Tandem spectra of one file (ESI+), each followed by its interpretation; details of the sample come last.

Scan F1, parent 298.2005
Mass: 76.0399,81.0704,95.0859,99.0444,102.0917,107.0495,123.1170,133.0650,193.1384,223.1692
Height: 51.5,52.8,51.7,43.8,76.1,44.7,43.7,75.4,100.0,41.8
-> Best ion formula, uncertain: C16H28NO4+. Observed at 2.3 min.
Annotated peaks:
- 76.0399 = C2H6NO2+
- 81.0704 = C6H9+
- 95.0859 = C7H11+
- 99.0444 = C5H7O2+
- 102.0917 = C5H12NO+
- 107.0495 = C7H7O+
- 123.1170 = C9H15+
- 133.0650 = C9H9O+
- 223.1692 = C14H23O2+ (loss of C2H5NO2)

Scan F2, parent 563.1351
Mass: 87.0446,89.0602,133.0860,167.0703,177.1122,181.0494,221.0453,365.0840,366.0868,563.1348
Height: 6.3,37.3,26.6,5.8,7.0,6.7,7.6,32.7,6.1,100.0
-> Tentatively COc1cc(C(=O)OCC2OC(Oc3c(OC)cc(C(=O)O)cc3OC)C(O)C(O)C2O)cc(OC)c1O or a related isomer (C24H28O14, [M+Na]+). Observed at 2.4 min.
Annotated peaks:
- 87.0446 = C4H7O2+
- 89.0602 = C4H9O2+
- 133.0860 = C6H13O3+
- 167.0703 = C9H11O3+
- 177.1122 = C8H17O4+
- 181.0494 = C9H9O4+
- 221.0453 = C11H9O5+
- 365.0840 = C15H18NaO9+
- 563.1348 = C24H28NaO14+ (precursor)
Ranked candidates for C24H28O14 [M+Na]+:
- COc1cc(C(=O)OCC2OC(Oc3c(OC)cc(C(=O)O)cc3OC)C(O)C(O)C2O)cc(OC)c1O: 0.41
- COc1cc(C(=O)OCC2OC(OC(=O)c3cc(OC)c(O)c(OC)c3)C(O)C(O)C2O)cc(OC)c1O: 0.12
- other: 0.47

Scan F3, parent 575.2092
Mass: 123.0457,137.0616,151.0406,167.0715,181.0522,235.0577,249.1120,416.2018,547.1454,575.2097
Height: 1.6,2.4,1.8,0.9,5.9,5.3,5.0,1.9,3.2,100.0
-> Composition C27H36NaO12+; not identified further. Another ion of the same compound would help confirm this. Observed at 2.4 min.

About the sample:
Organism: Homo sapiens
Instrument: Q Exactive
Preparation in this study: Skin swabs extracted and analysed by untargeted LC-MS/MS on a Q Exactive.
Material: skin swab
Project: MS Person Group 2
Repository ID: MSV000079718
